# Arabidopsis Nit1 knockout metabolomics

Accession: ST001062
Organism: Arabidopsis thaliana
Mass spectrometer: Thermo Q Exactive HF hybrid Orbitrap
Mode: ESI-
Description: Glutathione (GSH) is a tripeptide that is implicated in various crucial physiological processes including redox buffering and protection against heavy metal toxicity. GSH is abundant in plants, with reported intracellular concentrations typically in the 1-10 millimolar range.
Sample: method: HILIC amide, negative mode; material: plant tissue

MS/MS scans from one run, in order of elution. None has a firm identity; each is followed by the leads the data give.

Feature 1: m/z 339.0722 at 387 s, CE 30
223.0972 <29> (C12H15O4-); 223.0608 <42> (C11H11O5-);
208.0371 <2>; 179.1070 <100>;
179.0709 <3>; 164.0470 <14>;
149.0232 <4> (C8H5O3-); 135.1169 <17>;
133.0132 <26> (C4H5O5-); 115.0025 <28> (C4H3O4-);
71.0125 <23> (C3H3O2-)
Ion formula C15H15O9-; adduct and structure open. The spectrum may be mixed.

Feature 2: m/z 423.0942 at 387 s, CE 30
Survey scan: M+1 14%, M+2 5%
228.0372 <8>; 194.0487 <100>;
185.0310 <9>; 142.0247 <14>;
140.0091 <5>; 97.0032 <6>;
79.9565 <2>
Formula: undetermined. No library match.

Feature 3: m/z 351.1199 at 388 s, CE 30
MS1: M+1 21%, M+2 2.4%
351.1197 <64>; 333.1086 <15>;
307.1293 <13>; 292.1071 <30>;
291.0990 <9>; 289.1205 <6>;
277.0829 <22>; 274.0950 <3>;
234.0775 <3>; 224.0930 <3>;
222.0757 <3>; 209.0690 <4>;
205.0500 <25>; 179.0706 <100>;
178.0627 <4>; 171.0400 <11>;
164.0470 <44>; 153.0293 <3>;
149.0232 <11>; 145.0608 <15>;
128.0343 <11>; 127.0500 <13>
By mass alone: 128.0343 C5H6NO3-. Formula: undetermined. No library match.

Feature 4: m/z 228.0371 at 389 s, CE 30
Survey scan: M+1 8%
228.0372 <4> (precursor); 185.0312 <26> (C5H5N4O4- (HNCO lost));
174.0118 <6>; 142.0248 <100> (C4H4N3O3- (C2H2N2O2 lost));
140.0092 <40> (C4H2N3O3- (C2H4N2O2 lost)); 130.0215 <4>;
115.0138 <4>; 114.0298 <18> (C3H4N3O2-);
113.9902 <9>; 112.9869 <6>;
112.0107 <9>; 100.0107 <9>;
99.0188 <15> (C3H3N2O2-); 99.0075 <6>;
97.0031 <56> (C3HN2O2-); 71.0237 <7> (C2H3N2O-)
Tentative composition C6H6N5O5-.

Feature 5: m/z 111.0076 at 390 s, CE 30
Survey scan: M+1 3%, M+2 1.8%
111.0076 <14> (precursor); 97.9947 <7>;
84.9825 <6>; 83.0125 <100> (C4H3O2- (CO lost));
55.0176 <12> (C3H3O- (C2O2 lost))
C5H3O3-; most likely C5H4O3 as [M-H]-. No structure assigned.

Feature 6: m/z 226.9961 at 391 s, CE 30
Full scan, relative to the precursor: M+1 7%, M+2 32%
226.9961 <13> (precursor); 191.0191 <4> (C6H7O7- (HCl lost));
173.0084 <28> (C6H5O6- (H3ClO lost)); 142.9977 <10> (C5H3O5- (CH5ClO2 lost));
129.0183 <26> (C5H5O4- (CH3ClO3 lost)); 112.9869 <79> (C4HO4-);
111.0076 <43> (C5H3O3-); 101.0230 <3>;
99.0076 <100> (C4H3O3-); 87.0074 <2>;
85.0282 <15> (C4H5O2-); 83.0126 <12> (C4H3O2-);
73.0282 <6> (C3H5O2-); 71.0126 <17> (C3H3O2-);
68.9968 <2>; 57.0332 <14> (C3H5O-)
C6H8ClO7-; most likely C6H9ClO7 as [M-H]-. No structure assigned.
Structure candidates, most likely first: 8% O=C1OC(C(O)CO)C2(O)OC12O as [M+Cl]-; 7% 5-[(1S)-1,2-dihydroxyethyl]-4-hydroperoxyoxolane-2,3-dione, O=C1OC(C(O)CO)C(OO)C1=O as [M+Cl]-; 6% 5-[(1S)-1,2-dihydroxyethyl]-3,3-dihydroxyoxolane-2,4-dione, O=C1OC(C(O)CO)C(=O)C1(O)O as [M+Cl]-; 4% O=C(O)C(O)C(O)C(Cl)C(O)C(=O)O as [M-H]- (in silico); 75% something else

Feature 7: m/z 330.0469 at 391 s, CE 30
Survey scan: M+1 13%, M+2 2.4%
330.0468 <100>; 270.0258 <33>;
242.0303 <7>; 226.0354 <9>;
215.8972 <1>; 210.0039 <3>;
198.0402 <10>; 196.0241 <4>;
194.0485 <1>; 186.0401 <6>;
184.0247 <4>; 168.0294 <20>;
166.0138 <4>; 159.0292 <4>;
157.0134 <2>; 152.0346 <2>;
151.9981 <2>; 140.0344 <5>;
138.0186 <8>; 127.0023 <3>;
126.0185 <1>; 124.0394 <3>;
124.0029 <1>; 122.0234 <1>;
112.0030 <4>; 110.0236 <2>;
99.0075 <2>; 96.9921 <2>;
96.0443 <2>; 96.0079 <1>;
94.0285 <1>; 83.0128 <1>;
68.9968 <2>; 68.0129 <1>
By mass alone: 140.0344 C6H6NO3-, 127.0023 C5H3O4-, 112.0030 C4H2NO3-, 110.0236 C5H4NO2-, 99.0075 C4H3O3-. Formula: undetermined. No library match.

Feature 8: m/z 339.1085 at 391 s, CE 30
223.0964 <7> (C12H15O4-); 223.0609 <100> (C11H11O5-);
208.0375 <6>; 179.1070 <31> (C11H15O2-);
179.0705 <7> (C10H11O3-); 164.0470 <53>;
149.0234 <15> (C8H5O3-); 147.0444 <3>;
135.1167 <5> (C10H15-); 133.0132 <27> (C4H5O5-);
115.0025 <20> (C4H3O4-); 71.0125 <27> (C3H3O2-)
C16H19O8-; most likely C16H20O8 as [M-H]-. No structure assigned. The spectrum may be mixed.
